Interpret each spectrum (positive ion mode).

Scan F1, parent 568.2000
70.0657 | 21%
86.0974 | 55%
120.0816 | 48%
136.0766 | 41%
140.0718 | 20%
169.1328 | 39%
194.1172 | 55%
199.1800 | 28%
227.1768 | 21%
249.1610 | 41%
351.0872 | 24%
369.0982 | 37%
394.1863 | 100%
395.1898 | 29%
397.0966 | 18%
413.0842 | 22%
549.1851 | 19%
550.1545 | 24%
Small ions: 136.0766 C8H10NO+, 120.0816 C8H10N+, 86.0974 C5H12N+, 70.0657 C4H8N+. Often a marker: 136.0766 (tyrosine immonium), 120.0816 (phenylalanine immonium), 86.0974 (leucine or isoleucine immonium); isomers are possible. Eluted at 4.1 min.

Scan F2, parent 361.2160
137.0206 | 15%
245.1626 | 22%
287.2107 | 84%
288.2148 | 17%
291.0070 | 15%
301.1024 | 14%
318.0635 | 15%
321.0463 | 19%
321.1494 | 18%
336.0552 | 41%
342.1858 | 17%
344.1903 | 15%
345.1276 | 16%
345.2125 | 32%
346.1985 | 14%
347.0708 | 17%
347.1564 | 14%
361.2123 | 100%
Precursor loses NH3 to 344.1903. Eluted at 4.1 min.

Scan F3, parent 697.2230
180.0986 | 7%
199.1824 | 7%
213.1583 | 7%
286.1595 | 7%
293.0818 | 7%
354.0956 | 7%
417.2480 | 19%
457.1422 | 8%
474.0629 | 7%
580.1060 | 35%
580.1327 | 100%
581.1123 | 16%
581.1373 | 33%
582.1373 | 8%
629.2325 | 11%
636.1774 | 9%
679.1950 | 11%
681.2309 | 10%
No annotation. Eluted at 4.1 min.

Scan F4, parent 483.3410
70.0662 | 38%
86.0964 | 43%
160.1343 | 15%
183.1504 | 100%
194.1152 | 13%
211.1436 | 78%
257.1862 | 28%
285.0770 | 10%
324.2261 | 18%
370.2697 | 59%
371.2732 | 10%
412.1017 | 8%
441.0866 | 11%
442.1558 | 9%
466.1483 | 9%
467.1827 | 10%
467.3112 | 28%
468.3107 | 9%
Small ions: 160.1343 C8H18NO2+, 86.0964 C5H12N+. Often a marker: 86.0964 (leucine or isoleucine immonium); isomers are possible. Eluted at 4.1 min.

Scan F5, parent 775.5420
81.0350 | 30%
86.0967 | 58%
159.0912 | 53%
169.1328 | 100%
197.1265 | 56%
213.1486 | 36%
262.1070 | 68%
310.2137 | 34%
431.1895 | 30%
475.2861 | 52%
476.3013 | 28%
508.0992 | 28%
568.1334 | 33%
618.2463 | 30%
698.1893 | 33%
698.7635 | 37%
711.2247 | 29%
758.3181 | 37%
Small ions: 86.0967 C5H12N+. Often a marker: 86.0967 (leucine or isoleucine immonium); isomers are possible. Eluted at 4.1 min.

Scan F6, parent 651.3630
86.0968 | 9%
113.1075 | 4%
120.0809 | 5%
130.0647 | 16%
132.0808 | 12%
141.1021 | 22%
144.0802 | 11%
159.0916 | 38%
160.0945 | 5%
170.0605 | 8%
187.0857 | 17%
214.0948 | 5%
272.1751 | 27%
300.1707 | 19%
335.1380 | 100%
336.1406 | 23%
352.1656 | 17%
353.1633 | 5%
Small ions: 159.0916 C10H11N2+, 132.0808 C9H10N+, 130.0647 C9H8N+, 86.0968 C5H12N+. Often a marker: 159.0916 (tryptophan immonium), 130.0647 (indole methylene); isomers are possible. Eluted at 4.2 min.

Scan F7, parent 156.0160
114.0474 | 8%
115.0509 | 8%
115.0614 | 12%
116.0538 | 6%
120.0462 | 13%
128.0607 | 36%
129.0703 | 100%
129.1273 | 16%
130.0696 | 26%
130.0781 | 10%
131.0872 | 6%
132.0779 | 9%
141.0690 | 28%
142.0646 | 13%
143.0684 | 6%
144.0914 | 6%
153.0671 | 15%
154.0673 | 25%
Unknown. Eluted at 4.2 min.

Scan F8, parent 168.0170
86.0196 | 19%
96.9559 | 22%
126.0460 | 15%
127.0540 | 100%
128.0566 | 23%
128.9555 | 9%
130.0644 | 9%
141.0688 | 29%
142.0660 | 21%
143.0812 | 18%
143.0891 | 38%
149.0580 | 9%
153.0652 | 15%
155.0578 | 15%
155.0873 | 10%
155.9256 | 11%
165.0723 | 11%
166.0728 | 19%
Unknown. Eluted at 4.2 min.

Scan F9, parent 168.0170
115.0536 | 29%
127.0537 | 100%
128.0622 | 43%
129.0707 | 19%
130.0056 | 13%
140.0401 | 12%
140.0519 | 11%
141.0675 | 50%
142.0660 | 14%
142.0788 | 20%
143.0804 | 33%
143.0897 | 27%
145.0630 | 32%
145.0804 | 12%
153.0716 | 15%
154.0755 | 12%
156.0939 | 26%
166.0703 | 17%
Unknown. Eluted at 4.2 min.

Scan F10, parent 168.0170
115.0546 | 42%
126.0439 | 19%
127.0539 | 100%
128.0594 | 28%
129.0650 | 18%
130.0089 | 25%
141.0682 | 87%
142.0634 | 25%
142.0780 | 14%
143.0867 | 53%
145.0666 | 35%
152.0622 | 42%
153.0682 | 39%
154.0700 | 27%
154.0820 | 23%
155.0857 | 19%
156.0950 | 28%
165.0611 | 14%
Not annotated. Eluted at 4.2 min.

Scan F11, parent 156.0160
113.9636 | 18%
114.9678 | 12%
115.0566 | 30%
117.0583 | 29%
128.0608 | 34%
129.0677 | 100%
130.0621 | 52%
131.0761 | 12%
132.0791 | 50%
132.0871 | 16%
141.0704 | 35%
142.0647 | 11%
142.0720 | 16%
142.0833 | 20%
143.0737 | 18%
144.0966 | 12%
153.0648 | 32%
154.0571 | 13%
No annotation. Eluted at 4.2 min.

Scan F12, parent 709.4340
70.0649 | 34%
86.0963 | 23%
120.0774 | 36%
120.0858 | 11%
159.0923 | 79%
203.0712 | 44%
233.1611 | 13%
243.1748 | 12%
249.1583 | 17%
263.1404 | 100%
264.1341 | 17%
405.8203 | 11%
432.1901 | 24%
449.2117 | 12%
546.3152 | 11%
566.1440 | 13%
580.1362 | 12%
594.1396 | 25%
Small ions: 159.0923 C10H11N2+, 86.0963 C5H12N+, 70.0649 C4H8N+. Often a marker: 159.0923 (tryptophan immonium), 86.0963 (leucine or isoleucine immonium), 70.0649 (proline immonium); isomers are possible. Eluted at 4.2 min.

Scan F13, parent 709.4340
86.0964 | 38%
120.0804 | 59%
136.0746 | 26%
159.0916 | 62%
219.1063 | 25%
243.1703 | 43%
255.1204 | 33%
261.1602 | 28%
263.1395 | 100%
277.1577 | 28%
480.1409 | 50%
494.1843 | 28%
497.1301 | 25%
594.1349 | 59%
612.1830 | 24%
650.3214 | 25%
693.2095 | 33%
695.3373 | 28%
Small ions: 159.0916 C10H11N2+, 120.0804 C8H10N+, 86.0964 C5H12N+. Often a marker: 159.0916 (tryptophan immonium), 120.0804 (phenylalanine immonium), 86.0964 (leucine or isoleucine immonium); isomers are possible. Eluted at 4.2 min.

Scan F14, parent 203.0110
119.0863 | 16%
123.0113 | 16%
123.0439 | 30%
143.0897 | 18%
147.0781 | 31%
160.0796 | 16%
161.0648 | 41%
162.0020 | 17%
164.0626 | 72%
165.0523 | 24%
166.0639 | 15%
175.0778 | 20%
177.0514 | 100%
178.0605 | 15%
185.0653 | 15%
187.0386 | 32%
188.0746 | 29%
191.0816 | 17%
Precursor loses HPO3 to 123.0439. Eluted at 4.3 min.

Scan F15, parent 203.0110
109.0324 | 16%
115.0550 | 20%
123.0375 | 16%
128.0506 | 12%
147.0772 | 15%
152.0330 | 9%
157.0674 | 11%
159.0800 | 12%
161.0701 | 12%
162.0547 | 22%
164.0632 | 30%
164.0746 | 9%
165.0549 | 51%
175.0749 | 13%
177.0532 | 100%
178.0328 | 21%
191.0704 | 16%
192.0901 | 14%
Unknown. Eluted at 4.3 min.

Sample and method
Sample origin: Lecanicillium psalliotae
Instrument: Xevo TQ MS
Sample metadata: strain: H35; medium: oats
Project: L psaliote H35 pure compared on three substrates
